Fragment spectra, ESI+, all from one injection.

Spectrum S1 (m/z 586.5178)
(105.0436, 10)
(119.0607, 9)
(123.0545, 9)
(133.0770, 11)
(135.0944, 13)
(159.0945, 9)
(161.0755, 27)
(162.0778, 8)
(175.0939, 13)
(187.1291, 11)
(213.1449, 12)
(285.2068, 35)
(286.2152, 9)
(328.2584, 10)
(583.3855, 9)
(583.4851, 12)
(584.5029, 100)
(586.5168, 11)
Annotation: Small ions: 119.0607 C7H7N2+. Retention time: 697 s.

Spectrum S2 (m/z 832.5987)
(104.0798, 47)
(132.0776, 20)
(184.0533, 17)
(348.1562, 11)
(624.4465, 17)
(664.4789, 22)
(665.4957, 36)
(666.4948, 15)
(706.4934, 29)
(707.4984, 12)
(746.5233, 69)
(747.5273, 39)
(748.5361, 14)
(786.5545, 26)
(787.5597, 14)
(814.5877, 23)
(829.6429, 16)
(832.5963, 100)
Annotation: Neutral losses: H2O to 814.5877, C2H6O to 786.5545. Retention time: 541 s.

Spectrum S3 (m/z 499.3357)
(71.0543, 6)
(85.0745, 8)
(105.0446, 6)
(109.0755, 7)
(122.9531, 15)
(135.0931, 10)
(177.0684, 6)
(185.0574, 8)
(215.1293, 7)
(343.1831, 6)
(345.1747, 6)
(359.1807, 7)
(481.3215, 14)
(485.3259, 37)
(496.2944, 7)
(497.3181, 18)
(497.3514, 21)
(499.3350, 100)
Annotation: Small ions: 109.0755 C6H9N2+, 105.0446 C6H5N2+. Retention time: 437 s.

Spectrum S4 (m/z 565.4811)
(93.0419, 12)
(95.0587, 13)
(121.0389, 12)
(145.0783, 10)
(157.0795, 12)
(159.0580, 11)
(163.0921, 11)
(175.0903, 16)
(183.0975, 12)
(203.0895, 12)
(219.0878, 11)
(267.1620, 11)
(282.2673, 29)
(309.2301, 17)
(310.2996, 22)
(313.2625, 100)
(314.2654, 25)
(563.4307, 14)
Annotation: Unassigned. Retention time: 557 s.

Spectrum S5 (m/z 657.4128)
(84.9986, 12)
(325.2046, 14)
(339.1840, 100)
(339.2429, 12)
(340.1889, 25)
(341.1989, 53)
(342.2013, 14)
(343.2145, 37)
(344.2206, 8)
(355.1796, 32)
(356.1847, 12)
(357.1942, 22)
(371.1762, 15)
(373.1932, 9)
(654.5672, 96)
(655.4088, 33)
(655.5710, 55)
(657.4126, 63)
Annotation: Not annotated. Retention time: 490 s.

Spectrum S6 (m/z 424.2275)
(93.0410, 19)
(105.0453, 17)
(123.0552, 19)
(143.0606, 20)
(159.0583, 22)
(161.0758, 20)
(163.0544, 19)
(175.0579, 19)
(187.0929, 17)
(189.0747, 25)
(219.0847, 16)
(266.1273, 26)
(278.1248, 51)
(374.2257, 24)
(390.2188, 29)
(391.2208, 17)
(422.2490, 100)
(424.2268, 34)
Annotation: Small ions: 143.0606 C9H7N2+, 123.0552 C6H7N2O+, 105.0453 C6H5N2+. Retention time: 19 s.

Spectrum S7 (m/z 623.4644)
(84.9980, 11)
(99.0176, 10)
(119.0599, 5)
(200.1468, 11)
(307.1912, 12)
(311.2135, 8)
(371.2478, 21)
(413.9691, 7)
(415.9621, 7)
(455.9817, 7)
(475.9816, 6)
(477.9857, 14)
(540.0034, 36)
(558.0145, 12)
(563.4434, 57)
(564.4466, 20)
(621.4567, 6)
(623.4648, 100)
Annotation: Neutral losses: C2H4O2 to 563.4434. Small ions: 119.0599 C7H7N2+. Retention time: 651 s.

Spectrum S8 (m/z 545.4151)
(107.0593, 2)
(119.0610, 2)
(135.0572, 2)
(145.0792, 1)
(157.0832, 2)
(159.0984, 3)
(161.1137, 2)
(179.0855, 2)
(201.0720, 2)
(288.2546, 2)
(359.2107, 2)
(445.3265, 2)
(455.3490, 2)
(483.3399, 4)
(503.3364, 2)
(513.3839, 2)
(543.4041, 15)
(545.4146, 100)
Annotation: Unassigned. Retention time: 571 s.

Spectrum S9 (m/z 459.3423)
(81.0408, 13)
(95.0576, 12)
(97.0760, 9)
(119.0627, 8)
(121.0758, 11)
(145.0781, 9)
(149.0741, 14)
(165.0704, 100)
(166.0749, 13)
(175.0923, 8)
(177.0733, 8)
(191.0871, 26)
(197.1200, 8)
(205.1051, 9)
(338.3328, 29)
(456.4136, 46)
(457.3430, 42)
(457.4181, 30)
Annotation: Small ions: 165.0704 C13H9+, 97.0760 C5H9N2+. Retention time: 437 s.

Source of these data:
Organism: Sarcophyton glaucum
Acquired on: maXis
Strain: S. glaucum clade D
Latitude and longitude as deposited: 7.08 N, 134.26 E
Material: soft coral crude extract
Method: C18 reverse phase, ESI positive, maXis
Extract: dichloromethane-methanol (1:1)
Setting: Turtle Cove
Study: Sarcophyton coral samples from Palau
